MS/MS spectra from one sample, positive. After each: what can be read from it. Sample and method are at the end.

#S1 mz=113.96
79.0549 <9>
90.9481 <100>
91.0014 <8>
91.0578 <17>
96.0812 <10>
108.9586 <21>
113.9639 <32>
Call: No confident match or formula. RT 194 s.

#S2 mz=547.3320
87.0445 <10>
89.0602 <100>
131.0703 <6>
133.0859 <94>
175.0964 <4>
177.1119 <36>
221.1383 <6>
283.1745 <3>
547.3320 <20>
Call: Fragments with one fitting formula: 133.0859 C6H13O3+, 131.0703 C6H11O3+, 89.0602 C4H9O2+, 87.0445 C4H7O2+. Commonly read as 133.0859 (polyethylene glycol unit), 89.0602 (polyethylene glycol unit), though other structures fit. RT 197 s.

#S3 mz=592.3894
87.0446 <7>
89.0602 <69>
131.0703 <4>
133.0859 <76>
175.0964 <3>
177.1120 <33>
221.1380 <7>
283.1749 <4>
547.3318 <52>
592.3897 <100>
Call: Fragments with one fitting formula: 133.0859 C6H13O3+, 131.0703 C6H11O3+, 89.0602 C4H9O2+, 87.0446 C4H7O2+. Commonly read as 133.0859 (polyethylene glycol unit), 89.0602 (polyethylene glycol unit), though other structures fit. RT 198 s.

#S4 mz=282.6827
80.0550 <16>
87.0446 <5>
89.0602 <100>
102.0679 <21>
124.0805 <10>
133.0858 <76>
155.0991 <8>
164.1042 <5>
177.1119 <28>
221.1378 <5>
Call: Unassigned. RT 198 s.

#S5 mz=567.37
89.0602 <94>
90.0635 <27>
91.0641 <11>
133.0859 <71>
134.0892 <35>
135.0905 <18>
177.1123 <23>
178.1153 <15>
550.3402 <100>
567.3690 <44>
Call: Fragments with one fitting formula: 133.0859 C6H13O3+, 89.0602 C4H9O2+. Commonly read as 133.0859 (polyethylene glycol unit), 89.0602 (polyethylene glycol unit), though other structures fit. RT 199 s.

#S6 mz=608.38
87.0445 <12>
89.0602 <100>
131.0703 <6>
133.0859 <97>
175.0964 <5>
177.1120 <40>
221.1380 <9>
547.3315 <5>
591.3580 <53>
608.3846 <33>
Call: Fragments with one fitting formula: 133.0859 C6H13O3+, 131.0703 C6H11O3+, 89.0602 C4H9O2+, 87.0445 C4H7O2+. Commonly read as 133.0859 (polyethylene glycol unit), 89.0602 (polyethylene glycol unit), though other structures fit. RT 201 s.

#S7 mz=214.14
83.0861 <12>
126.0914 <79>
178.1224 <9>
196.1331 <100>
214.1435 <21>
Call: No annotation. RT 202 s.

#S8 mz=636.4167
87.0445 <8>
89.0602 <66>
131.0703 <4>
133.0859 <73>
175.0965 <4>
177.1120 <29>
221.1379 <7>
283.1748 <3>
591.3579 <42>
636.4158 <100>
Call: Fragments with one fitting formula: 133.0859 C6H13O3+, 131.0703 C6H11O3+, 89.0602 C4H9O2+, 87.0445 C4H7O2+. Commonly read as 133.0859 (polyethylene glycol unit), 89.0602 (polyethylene glycol unit), though other structures fit. RT 203 s.

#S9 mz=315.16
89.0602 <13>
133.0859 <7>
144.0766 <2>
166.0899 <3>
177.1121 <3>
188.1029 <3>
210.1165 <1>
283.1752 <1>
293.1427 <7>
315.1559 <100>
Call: Fragments with one fitting formula: 144.0766 C5H10N3O2+, 133.0859 C6H13O3+, 89.0602 C4H9O2+. Commonly read as 133.0859 (polyethylene glycol unit), 89.0602 (polyethylene glycol unit), though other structures fit. RT 204 s.

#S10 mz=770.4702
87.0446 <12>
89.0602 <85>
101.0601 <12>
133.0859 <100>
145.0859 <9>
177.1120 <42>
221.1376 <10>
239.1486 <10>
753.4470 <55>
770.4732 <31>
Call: Fragments with one fitting formula: 145.0859 C7H13O3+, 133.0859 C6H13O3+, 101.0601 C5H9O2+, 89.0602 C4H9O2+, 87.0446 C4H7O2+. Commonly read as 133.0859 (polyethylene glycol unit), 89.0602 (polyethylene glycol unit), though other structures fit. RT 206 s.

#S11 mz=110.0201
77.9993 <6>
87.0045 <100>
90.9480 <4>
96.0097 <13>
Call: Probably not a sample metabolite as such: magnesium adduct ion, MgC2H4N3O+. RT 207 s.

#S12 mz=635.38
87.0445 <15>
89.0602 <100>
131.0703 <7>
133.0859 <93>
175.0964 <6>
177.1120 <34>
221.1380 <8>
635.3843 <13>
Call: Fragments with one fitting formula: 133.0859 C6H13O3+, 131.0703 C6H11O3+, 89.0602 C4H9O2+, 87.0445 C4H7O2+. Commonly read as 133.0859 (polyethylene glycol unit), 89.0602 (polyethylene glycol unit), though other structures fit. RT 207 s.

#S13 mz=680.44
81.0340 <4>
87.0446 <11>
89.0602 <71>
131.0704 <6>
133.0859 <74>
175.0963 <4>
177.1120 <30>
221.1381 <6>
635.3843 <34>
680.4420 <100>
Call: Fragments with one fitting formula: 133.0859 C6H13O3+, 131.0704 C6H11O3+, 89.0602 C4H9O2+, 87.0446 C4H7O2+, 81.0340 C5H5O+. Commonly read as 133.0859 (polyethylene glycol unit), 89.0602 (polyethylene glycol unit), though other structures fit. RT 207 s.

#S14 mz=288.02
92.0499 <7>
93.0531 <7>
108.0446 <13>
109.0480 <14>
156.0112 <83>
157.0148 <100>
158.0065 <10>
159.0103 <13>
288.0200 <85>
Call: Unknown. RT 207 s.

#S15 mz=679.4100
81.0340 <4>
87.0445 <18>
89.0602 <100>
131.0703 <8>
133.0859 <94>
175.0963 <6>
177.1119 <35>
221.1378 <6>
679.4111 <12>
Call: Fragments with one fitting formula: 133.0859 C6H13O3+, 131.0703 C6H11O3+, 89.0602 C4H9O2+, 87.0445 C4H7O2+. Commonly read as 133.0859 (polyethylene glycol unit), 89.0602 (polyethylene glycol unit), though other structures fit. RT 212 s.

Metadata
Source: Homo sapiens
Instrument: Q Exactive
Study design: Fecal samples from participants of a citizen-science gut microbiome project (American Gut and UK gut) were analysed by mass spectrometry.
Sample metadata: method: Q Exactive; material: feces
Dataset: AMG SeedGrant
